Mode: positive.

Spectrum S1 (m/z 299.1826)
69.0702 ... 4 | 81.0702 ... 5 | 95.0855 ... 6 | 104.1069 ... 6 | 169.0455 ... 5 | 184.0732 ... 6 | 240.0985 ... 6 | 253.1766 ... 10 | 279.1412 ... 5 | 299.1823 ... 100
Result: Precursor loses CH2O2 to 253.1766. Fragments with one fitting formula: 104.1069 C5H14NO+, 95.0855 C7H11+, 81.0702 C6H9+, 69.0702 C5H9+. Eluted at 344 s.

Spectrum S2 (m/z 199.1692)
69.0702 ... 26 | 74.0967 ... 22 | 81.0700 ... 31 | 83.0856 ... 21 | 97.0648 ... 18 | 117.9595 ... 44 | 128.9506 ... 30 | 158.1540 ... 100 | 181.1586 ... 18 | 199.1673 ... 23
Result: Ion C12H23O2+, likely [M+H]+ of C12H22O2; structure open. Eluted at 345 s.

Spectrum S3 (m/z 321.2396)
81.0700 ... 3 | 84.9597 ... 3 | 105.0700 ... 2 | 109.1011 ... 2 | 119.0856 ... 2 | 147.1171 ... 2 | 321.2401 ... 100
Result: Best ion formula, uncertain: C18H34NaO3+. A better scan would help confirm this. Eluted at 345 s.
Peak assignments: 321.2401 = C18H34NaO3+ precursor | 147.1171 = C11H15+ (C7H19NaO3 lost) | 119.0856 = C9H11+ | 109.1011 = C8H13+ | 105.0700 = C8H9+ | 81.0700 = C6H9+
Structure candidates for C18H34O3 [M+Na]+, most likely first: FA 18:1+1O, CCCCCCCCC1OC1CCCCCCCC(=O)O: 29% | not listed: 71%

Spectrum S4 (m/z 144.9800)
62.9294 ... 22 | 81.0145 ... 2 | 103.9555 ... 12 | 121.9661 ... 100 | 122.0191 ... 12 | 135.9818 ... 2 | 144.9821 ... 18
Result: Likely inorganic or metal-containing ion. Eluted at 346 s.

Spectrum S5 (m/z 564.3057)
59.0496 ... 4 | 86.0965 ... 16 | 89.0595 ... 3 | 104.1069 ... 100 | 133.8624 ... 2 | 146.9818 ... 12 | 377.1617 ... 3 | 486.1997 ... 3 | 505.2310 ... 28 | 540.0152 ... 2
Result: A weak lead: LPC 20:5, C28H48NO7P, [M+Na]+. Eluted at 347 s.
Peak assignments: 505.2310 = C25H39NaO7P+ (C3H9N lost) | 146.9818 = C2H5NaO4P+ | 104.1069 = C5H14NO+ | 86.0965 = C5H12N+ | 59.0496 = C3H7O+

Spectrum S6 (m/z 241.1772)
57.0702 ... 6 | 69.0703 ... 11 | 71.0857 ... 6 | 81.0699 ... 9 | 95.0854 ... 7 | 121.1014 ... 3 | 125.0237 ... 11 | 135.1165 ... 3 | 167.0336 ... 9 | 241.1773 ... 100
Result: Fragments with one fitting formula: 71.0857 C5H11+, 57.0702 C4H9+. Eluted at 348 s.

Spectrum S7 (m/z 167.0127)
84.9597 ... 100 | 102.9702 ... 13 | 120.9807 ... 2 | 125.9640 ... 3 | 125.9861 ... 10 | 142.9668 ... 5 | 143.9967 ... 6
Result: Likely inorganic or metal-containing ion. Eluted at 348 s.

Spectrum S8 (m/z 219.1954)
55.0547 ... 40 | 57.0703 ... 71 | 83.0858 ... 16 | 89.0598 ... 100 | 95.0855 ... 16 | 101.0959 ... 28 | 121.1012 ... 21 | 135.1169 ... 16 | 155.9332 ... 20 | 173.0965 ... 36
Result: Best ion formula, uncertain: C12H27O3+. Eluted at 349 s.
Peak assignments: 135.1169 = C10H15+ (C2H12O3 lost) | 121.1012 = C9H13+ (C3H14O3 lost) | 101.0959 = C6H13O+ (C6H14O2 lost) | 95.0855 = C7H11+ (C5H16O3 lost) | 83.0858 = C6H11+ (C6H16O3 lost) | 57.0703 = C4H9+ (C8H18O3 lost) | 55.0547 = C4H7+ (C8H20O3 lost)
Structure candidates for C12H26O3 [M+H]+, most likely first: 1-[2-(2-butoxyethoxy)ethoxy]butane, CCCCOCCOCCOCCCC: 30% | not listed: 70%

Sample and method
Species: Mus musculus
MS platform: Q Exactive
Sample: material: serum; extract: methanol-water (4:1); treatment: control (no sleep deprivation); strain: C57BL/6N; health: healthy; method: C18 reverse phase, positive mode, Q Exactive
Study: ONR Primary - plasma
